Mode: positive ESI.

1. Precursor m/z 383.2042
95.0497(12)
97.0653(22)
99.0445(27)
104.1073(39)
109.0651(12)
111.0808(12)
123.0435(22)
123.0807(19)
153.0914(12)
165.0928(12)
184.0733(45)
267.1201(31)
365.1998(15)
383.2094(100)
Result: By mass alone: 153.0914 C9H13O2+, 123.0807 C8H11O+, 111.0808 C7H11O+, 109.0651 C7H9O+, 104.1073 C5H14NO+, 99.0445 C5H7O2+, 97.0653 C6H9O+, 95.0497 C6H7O+. Often a marker: 104.1073 (choline); isomers are possible. Formula: undetermined. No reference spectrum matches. It comes off at 3.2 min.

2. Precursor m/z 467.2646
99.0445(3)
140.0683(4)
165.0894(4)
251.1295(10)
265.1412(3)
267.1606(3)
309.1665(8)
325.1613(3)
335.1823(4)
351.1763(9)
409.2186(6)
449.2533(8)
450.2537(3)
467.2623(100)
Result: By mass alone: 99.0445 C5H7O2+. Formula: undetermined. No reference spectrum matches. It comes off at 3.1 min.

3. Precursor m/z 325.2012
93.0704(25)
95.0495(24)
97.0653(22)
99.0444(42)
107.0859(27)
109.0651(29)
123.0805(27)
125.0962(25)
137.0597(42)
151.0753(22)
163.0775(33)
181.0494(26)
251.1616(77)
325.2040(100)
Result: By mass alone: 125.0962 C8H13O+, 123.0805 C8H11O+, 109.0651 C7H9O+, 107.0859 C8H11+, 99.0444 C5H7O2+, 97.0653 C6H9O+, 95.0495 C6H7O+, 93.0704 C7H9+. Formula: undetermined. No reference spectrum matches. It comes off at 3.2 min.

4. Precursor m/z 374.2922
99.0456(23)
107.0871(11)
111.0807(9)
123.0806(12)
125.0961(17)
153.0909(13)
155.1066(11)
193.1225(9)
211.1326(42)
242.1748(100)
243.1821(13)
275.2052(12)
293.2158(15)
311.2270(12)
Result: By mass alone: 155.1066 C9H15O2+, 125.0961 C8H13O+, 123.0806 C8H11O+, 111.0807 C7H11O+. Formula: undetermined. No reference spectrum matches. It comes off at 3.1 min.

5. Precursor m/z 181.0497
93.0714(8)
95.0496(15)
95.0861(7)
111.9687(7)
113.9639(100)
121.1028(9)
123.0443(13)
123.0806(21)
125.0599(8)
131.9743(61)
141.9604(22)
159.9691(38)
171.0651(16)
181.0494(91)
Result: Composition C9H9O4+; not identified further. Some main peaks are unassigned, so the spectrum may be mixed. It comes off at 3.3 min.

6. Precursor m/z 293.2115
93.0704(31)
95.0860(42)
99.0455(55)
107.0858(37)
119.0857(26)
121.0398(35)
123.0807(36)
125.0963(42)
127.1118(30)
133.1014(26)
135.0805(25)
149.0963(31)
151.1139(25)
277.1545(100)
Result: Composition C18H29O3+; not identified further. Estimated probability 1.00. It comes off at 3.1 min.
Peak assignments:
m/z 93.0704 C7H9+
m/z 95.0860 C7H11+ (loss of C11H18O3)
m/z 107.0858 C8H11+ (loss of C10H18O3)
m/z 119.0857 C9H11+ (loss of C9H18O3)
m/z 123.0807 C8H11O+ (loss of C10H18O2)
m/z 125.0963 C8H13O+ (loss of C10H16O2)
m/z 127.1118 C8H15O+ (loss of C10H14O2)
m/z 133.1014 C10H13+ (loss of C8H16O3)
m/z 135.0805 C9H11O+ (loss of C9H18O2)
m/z 149.0963 C10H13O+ (loss of C8H16O2)

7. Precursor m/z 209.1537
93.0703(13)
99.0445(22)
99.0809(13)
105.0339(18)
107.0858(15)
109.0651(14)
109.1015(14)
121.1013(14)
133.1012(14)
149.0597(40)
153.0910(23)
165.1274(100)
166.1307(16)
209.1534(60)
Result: C13H21O2+; most likely C13H20O2 as [M+H]+. No structure assigned. Estimated probability 0.86. It comes off at 3.1 min.
Peak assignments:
m/z 93.0703 C7H9+ (loss of C6H12O2)
m/z 99.0445 C5H7O2+ (loss of C8H14)
m/z 99.0809 C6H11O+ (loss of C7H10O)
m/z 105.0339 C7H5O+ (loss of C6H16O)
m/z 107.0858 C8H11+ (loss of C5H10O2)
m/z 109.0651 C7H9O+ (loss of C6H12O)
m/z 109.1015 C8H13+ (loss of C5H8O2)
m/z 121.1013 C9H13+ (loss of C4H8O2)
m/z 133.1012 C10H13+ (loss of C3H8O2)
m/z 153.0910 C9H13O2+ (loss of C4H8)
m/z 165.1274 C11H17O+ (loss of C2H4O)
m/z 209.1534 precursor

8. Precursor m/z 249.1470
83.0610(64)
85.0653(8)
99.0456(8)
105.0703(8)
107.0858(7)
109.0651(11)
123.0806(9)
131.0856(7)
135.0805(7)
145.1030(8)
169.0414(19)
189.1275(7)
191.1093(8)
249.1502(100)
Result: By mass alone: 135.0805 C9H11O+, 131.0856 C10H11+, 123.0806 C8H11O+, 109.0651 C7H9O+, 107.0858 C8H11+, 105.0703 C8H9+, 85.0653 C5H9O+, 83.0610 C4H7N2+. Formula: undetermined. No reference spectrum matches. It comes off at 3.1 min.

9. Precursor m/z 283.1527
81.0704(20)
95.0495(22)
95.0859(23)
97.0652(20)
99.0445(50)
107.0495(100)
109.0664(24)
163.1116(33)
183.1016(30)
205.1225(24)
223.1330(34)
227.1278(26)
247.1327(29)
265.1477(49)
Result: Mass differences fit 2 H2O to 247.1327, C2H4O2 to 223.1330. By mass alone: 163.1116 C11H15O+, 107.0495 C7H7O+, 99.0445 C5H7O2+, 97.0652 C6H9O+, 95.0859 C7H11+, 95.0495 C6H7O+, 81.0704 C6H9+. Formula: undetermined. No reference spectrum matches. It comes off at 3.1 min.

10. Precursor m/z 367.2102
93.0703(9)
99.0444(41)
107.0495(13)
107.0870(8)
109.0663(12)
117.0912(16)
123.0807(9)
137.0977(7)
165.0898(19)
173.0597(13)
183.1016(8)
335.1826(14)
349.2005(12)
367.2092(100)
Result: Mass differences fit H2O to 349.2005. By mass alone: 123.0807 C8H11O+, 117.0912 C6H13O2+, 107.0495 C7H7O+, 99.0444 C5H7O2+, 93.0703 C7H9+. Formula: undetermined. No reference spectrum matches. It comes off at 3.3 min.

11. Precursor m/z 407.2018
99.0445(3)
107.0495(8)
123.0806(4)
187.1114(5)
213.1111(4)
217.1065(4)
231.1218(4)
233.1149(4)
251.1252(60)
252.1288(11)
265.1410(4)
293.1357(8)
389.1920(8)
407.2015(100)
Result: Mass differences fit H2O to 389.1920. By mass alone: 123.0806 C8H11O+, 107.0495 C7H7O+, 99.0445 C5H7O2+. Formula: undetermined. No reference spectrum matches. It comes off at 3.3 min.

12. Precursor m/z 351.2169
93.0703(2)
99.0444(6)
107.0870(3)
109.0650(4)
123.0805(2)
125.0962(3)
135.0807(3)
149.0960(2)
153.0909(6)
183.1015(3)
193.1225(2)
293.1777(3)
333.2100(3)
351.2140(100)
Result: By mass alone: 149.0960 C10H13O+, 135.0807 C9H11O+, 125.0962 C8H13O+, 123.0805 C8H11O+, 109.0650 C7H9O+, 99.0444 C5H7O2+, 93.0703 C7H9+. Formula: undetermined. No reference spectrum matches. It comes off at 3.2 min.

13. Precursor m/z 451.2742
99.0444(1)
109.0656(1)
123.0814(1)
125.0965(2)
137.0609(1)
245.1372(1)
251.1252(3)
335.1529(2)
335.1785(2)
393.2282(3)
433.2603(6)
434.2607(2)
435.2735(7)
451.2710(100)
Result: By mass alone: 125.0965 C8H13O+, 99.0444 C5H7O2+. Formula: undetermined. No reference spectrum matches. It comes off at 3.2 min.

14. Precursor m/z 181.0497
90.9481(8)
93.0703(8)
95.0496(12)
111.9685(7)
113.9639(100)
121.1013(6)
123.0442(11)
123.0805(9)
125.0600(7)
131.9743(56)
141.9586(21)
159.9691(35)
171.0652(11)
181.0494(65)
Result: Composition C9H9O4+; not identified further. Some main peaks are unassigned, so the spectrum may be mixed. It comes off at 3.2 min.

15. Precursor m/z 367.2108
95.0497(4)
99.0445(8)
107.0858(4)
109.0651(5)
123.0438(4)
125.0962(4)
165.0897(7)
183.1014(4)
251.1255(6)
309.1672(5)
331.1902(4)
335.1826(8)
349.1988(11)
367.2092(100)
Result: Mass differences fit 2 H2O to 331.1902. By mass alone: 125.0962 C8H13O+, 123.0438 C7H7O2+, 109.0651 C7H9O+, 107.0858 C8H11+, 99.0445 C5H7O2+, 95.0497 C6H7O+. Formula: undetermined. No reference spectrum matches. It comes off at 3.2 min.

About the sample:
Organism or sample type: Homo sapiens
Instrument: Q Exactive
Preparation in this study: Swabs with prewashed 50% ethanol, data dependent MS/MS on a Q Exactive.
Material: skin or object surface swab
Extract: 50% ethanol swab
Project: MS Group 4 Person 4.1 through 4.4
